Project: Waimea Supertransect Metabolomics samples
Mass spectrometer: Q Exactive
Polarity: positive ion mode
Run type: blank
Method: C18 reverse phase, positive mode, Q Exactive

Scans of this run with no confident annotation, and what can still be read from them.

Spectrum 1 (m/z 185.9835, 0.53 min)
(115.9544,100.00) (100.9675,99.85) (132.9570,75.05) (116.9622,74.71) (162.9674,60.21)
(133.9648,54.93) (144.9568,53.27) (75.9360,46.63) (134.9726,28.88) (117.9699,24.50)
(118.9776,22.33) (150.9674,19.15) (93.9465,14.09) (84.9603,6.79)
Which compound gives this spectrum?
Reads as inorganic or metal-containing ion. (p = 0.80)

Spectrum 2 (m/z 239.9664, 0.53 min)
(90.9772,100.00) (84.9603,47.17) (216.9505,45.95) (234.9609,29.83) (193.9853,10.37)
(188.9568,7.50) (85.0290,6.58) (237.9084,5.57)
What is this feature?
Reads as inorganic or metal-containing ion. This scan alone may not settle the call. (p = 0.78)

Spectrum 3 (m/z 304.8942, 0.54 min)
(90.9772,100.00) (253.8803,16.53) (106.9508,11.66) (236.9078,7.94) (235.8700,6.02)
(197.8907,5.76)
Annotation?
Reads as inorganic or metal-containing ion. (p = 0.80)

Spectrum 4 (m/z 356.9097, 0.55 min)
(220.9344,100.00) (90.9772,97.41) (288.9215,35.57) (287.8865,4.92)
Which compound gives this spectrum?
Reads as inorganic or metal-containing ion. This scan alone may not settle the call. (p = 0.75)

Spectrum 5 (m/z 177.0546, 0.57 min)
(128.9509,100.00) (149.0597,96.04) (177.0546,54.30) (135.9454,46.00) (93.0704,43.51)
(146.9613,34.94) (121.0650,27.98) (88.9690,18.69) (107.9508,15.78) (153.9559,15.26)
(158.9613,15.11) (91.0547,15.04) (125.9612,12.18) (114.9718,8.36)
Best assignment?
Tentative composition C10H9O3+. Some main peaks are unassigned, so the spectrum may be mixed.

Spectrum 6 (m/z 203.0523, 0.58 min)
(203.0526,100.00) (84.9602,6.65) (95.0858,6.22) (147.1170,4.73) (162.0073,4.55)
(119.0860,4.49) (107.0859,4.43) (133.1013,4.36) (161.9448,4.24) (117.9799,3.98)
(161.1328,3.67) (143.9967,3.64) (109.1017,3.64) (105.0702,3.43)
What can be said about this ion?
Tentative composition C6H12NaO6+. This scan alone may not settle the call.

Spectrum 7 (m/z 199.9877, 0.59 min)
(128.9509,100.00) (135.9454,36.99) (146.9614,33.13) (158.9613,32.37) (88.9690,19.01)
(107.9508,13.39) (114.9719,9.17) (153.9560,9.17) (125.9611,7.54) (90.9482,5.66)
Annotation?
Reads as inorganic or metal-containing ion. (p = 0.80)

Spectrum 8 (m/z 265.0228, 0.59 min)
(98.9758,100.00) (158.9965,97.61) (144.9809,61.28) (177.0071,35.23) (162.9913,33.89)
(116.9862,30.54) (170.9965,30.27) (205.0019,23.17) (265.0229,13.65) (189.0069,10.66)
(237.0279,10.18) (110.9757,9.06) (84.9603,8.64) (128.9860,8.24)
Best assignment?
Probably not a sample metabolite as such: calcium adduct ion, CaC7H13O8+. (p = 0.97)

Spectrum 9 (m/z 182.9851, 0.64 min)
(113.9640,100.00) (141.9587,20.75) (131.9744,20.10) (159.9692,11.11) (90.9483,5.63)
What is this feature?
Reads as inorganic or metal-containing ion. (p = 0.80)

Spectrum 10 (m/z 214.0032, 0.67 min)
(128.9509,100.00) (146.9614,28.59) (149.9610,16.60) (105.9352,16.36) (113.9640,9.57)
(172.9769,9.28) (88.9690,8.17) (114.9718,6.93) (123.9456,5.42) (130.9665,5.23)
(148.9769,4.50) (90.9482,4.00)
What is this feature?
Reads as inorganic or metal-containing ion. (p = 0.80)

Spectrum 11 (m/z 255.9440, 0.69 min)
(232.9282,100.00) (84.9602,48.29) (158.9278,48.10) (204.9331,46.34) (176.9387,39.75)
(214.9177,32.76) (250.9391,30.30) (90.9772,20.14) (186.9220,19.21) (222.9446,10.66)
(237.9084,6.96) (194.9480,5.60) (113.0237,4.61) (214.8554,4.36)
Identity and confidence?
Reads as inorganic or metal-containing ion. (p = 0.80)

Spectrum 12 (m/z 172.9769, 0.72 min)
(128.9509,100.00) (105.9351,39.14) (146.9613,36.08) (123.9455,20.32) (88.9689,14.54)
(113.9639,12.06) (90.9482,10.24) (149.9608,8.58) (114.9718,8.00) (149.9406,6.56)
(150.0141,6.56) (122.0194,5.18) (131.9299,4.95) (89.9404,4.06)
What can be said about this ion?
Reads as inorganic or metal-containing ion. (p = 0.80)

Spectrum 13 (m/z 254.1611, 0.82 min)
(195.1129,100.00) [C10H15N2O2+ loss of CH5N3] (254.1611,98.88) [C11H20N5O2+ precursor] (194.1289,14.67) [C10H16N3O+ loss of CH4N2O] (167.1180,8.09) [C9H15N2O+ loss of C2H5N3O] (237.1346,6.85) [C11H17N4O2+ loss of NH3]
What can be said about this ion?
Tentatively Verpacamide A, NC(N)=NCCCC1NC(=O)C2CCCN2C1=O or a related isomer (C11H19N5O2, [M+H]+). Likely class: Carboxylic acids and derivatives. (p = 0.60).
Ranked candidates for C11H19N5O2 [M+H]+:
  Verpacamide A, NC(N)=NCCCC1NC(=O)C2CCCN2C1=O, p=0.60
  other, p=0.40

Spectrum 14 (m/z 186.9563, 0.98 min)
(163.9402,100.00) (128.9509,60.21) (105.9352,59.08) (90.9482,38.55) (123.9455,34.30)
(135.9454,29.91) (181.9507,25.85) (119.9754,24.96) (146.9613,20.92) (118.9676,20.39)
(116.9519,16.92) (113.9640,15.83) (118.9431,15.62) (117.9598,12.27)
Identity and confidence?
Reads as inorganic or metal-containing ion. (p = 0.80)

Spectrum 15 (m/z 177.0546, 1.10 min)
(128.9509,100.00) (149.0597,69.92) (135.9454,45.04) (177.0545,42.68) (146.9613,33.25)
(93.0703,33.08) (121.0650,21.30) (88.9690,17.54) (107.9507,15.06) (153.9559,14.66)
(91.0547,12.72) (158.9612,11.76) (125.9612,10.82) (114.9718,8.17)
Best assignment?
Tentative composition C10H9O3+. Some main peaks are unassigned, so the spectrum may be mixed.
